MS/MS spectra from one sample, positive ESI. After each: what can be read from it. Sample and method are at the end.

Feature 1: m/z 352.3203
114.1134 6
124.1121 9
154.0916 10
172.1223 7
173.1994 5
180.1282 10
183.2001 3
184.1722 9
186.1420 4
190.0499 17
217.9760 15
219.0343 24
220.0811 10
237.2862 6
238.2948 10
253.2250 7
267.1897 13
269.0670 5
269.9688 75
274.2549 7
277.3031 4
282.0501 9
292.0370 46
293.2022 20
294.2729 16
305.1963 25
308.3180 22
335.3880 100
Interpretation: Best ion formula, uncertain: C20H43NNaO2+. Another ion of the same compound would help confirm this. Some main peaks are unassigned, so the spectrum may be mixed. Retention time: 1919 s.

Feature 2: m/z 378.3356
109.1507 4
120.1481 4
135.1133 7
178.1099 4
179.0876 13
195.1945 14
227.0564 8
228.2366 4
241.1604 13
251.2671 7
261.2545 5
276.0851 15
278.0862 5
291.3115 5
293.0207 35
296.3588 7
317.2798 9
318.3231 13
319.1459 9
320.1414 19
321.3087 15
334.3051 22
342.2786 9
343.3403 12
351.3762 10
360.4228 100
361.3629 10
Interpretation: Ion formula C22H45NNaO2+; adduct and structure open. Another ion of the same compound would help confirm this. Some main peaks are unassigned, so the spectrum may be mixed. Retention time: 1915 s.

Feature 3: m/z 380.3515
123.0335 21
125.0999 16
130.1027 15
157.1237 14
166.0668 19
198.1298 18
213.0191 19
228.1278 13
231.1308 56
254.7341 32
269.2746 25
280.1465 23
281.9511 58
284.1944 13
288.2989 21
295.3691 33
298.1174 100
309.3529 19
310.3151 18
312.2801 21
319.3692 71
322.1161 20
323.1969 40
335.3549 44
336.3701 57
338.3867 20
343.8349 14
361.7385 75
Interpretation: Best ion formula, uncertain: C22H47NNaO2+. Another ion of the same compound would help confirm this. Some main peaks are unassigned, so the spectrum may be mixed. Retention time: 1914 s.

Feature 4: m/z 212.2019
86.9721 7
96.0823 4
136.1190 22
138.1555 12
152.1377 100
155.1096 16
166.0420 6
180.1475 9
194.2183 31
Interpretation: Best ion formula, uncertain: C13H26NO+. A better scan would help confirm this. Some main peaks are unassigned, so the spectrum may be mixed. Retention time: 1917 s.

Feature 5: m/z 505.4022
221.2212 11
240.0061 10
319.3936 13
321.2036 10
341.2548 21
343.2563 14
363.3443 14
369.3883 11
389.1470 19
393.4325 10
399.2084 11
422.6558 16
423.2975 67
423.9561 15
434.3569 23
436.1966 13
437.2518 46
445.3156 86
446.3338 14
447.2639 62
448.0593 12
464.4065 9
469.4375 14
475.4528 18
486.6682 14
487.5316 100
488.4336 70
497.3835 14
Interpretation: Best ion formula, uncertain: C30H53N2O4+. A better scan would help confirm this. Some main peaks are unassigned, so the spectrum may be mixed. Retention time: 1918 s.

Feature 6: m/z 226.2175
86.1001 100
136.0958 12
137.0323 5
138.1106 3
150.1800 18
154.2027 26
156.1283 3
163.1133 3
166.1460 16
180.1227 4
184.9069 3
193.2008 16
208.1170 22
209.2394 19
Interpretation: Ion formula C14H28NO+; adduct and structure open. A better scan would help confirm this. Some main peaks are unassigned, so the spectrum may be mixed. Retention time: 1915 s.

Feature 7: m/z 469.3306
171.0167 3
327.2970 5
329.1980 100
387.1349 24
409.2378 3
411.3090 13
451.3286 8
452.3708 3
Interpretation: Best ion formula, uncertain: C28H46NaO4+. A better scan would help confirm this. Some main peaks are unassigned, so the spectrum may be mixed. Retention time: 1915 s.

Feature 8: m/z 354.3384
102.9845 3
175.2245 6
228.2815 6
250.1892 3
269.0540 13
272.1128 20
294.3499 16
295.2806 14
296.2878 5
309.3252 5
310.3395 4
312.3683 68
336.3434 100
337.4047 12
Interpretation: Best ion formula, uncertain: C22H44NO2+. A better scan would help confirm this. Some main peaks are unassigned, so the spectrum may be mixed. Retention time: 1917 s.

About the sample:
Species: Homo sapiens
Acquired on: LTQ Orbitrap Velos
Treatment: empty vector control (PLVX)
Time: 48 h
Strain: HEK293T
Material: cells
Project: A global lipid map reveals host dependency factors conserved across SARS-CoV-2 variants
